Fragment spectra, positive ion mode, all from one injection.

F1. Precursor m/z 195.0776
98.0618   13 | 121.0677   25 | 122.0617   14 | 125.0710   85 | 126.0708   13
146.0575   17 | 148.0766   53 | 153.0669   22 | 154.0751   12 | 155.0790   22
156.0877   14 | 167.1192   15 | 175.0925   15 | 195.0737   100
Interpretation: Best ion formula, uncertain: C9H11N2O3+. tR 0.5 min.

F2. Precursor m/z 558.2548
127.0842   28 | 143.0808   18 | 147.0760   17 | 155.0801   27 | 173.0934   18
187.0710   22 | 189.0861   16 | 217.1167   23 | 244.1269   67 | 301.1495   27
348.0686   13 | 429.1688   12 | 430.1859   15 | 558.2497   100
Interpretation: No confident formula. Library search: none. tR 0.4 min.

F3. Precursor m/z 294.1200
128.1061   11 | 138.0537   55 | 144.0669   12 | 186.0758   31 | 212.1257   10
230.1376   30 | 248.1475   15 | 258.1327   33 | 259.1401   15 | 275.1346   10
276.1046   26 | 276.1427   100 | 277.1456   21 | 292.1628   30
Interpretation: C11H20NO8+; most likely C11H19NO8 as [M+H]+. No structure assigned. Some main peaks are unassigned, so the spectrum may be mixed. tR 0.5 min.

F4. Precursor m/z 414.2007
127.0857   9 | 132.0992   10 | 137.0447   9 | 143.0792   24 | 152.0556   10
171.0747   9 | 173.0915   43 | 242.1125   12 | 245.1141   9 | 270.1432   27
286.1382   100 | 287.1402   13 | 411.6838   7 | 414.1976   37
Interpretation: No confident formula. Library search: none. tR 0.5 min.

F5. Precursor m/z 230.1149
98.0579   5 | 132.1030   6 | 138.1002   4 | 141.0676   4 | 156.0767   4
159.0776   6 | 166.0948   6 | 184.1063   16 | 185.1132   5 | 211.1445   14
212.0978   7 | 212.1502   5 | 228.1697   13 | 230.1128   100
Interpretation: Best ion formula, uncertain: C9H16N3O4+. This spectrum alone may not be enough to confirm it. tR 0.5 min.

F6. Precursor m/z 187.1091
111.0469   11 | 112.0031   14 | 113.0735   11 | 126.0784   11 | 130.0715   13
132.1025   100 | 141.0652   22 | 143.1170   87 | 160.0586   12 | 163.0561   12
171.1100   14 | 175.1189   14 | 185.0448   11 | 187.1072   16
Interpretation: Best ion formula, uncertain: C8H15N2O3+. This ion alone may not settle the call. tR 0.7 min.
Peak assignments: m/z 132.1025 C6H14NO2+ (C2HNO lost) | m/z 141.0652 C6H9N2O2+ (C2H6O lost) | m/z 143.1170 C7H15N2O+ (CO2 lost) | m/z 187.1072 C8H15N2O3+ precursor

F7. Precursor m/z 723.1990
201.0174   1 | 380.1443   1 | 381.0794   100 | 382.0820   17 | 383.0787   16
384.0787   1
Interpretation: Tentative formulas, best first: C29H39O21+ (score 0.40, explains 100%); C36H35O16+ (score 0.09, explains 100%). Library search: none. tR 0.3 min.

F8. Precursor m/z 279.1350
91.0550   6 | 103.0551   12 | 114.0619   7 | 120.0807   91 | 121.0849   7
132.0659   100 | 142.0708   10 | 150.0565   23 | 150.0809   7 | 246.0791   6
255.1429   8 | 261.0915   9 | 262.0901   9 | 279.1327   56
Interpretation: Tentatively NC(Cc1ccccc1)C(=O)N1CC(O)CC1C(=O)O or a related isomer (C14H18N2O4, [M+H]+). Likely class: Carboxylic acids and derivatives. tR 0.7 min.
Peak assignments: m/z 91.0550 C7H7+ | m/z 103.0551 C8H7+ | m/z 120.0807 C8H10N+ | m/z 132.0659 C5H10NO3+ | m/z 150.0565 C8H8NO2+ | m/z 279.1327 C14H19N2O4+ precursor
Chance of each structure for C14H18N2O4 [M+H]+: NC(Cc1ccccc1)C(=O)N1CC(O)CC1C(=O)O 69% | something else 31%

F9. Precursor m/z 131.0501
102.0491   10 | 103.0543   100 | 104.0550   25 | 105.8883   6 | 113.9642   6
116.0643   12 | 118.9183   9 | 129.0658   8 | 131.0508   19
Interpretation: Best ion formula, uncertain: C9H7O+. This ion alone may not settle the call. tR 0.6 min.
Peak assignments: m/z 103.0543 C8H7+ (CO lost)

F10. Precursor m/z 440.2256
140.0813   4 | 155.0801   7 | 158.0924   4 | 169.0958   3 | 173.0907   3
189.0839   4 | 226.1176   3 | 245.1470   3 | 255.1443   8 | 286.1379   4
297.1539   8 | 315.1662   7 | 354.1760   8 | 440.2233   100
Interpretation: No confident formula. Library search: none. tR 0.5 min.

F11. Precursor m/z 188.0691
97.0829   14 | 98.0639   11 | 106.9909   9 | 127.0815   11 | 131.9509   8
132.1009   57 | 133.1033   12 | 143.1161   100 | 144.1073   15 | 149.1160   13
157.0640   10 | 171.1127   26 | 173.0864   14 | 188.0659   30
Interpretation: Composition C9H11NNaO2+; not identified further. This ion alone may not settle the call. Some main peaks are unassigned, so the spectrum may be mixed. tR 0.6 min.

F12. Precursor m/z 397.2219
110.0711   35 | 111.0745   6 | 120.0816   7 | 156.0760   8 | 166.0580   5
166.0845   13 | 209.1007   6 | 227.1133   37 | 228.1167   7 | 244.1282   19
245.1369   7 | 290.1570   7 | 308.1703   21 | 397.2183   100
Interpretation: No confident formula. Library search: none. tR 0.6 min.

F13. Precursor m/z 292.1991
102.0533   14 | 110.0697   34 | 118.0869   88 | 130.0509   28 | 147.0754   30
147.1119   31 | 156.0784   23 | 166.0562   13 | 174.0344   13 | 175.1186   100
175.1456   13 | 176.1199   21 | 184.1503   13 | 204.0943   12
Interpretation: Low-mass fragments fit 118.0869 C5H12NO2+, 102.0533 C4H8NO2+. No confident formula. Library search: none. tR 0.3 min.

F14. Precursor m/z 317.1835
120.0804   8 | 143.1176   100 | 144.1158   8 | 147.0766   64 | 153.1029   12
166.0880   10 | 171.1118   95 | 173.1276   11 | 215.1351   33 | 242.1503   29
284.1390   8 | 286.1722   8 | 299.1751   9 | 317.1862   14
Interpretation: Neutral losses: C2H5NO2 to 242.1503. Tentative formulas, best first: C13H25N4O5+ (score 0.13, explains 76%). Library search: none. tR 0.7 min.

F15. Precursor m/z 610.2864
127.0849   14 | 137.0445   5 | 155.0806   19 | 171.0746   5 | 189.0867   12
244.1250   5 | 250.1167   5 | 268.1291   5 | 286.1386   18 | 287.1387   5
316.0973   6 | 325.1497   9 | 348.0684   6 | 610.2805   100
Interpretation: Best ion formula, uncertain: C26H40N7O10+. tR 0.4 min.
Peak assignments: m/z 155.0806 C7H11N2O2+ | m/z 244.1250 C5H18N5O6+ | m/z 287.1387 C16H19N2O3+ | m/z 610.2805 C26H40N7O10+ precursor
Chance of each structure for C26H39N7O10 [M+H]+: NCC(=O)N1CCCC1C(=O)N1CC(O)CC1C(=O)NCC(=O)N1CCCC1C(=O)N1CC(O)CC1C(=O)NCC(=O)O 29% | something else 71%

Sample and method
Sample origin: Streptococcus pneumoniae
MS platform: maXis
Sample: material: biofilm extract
Title: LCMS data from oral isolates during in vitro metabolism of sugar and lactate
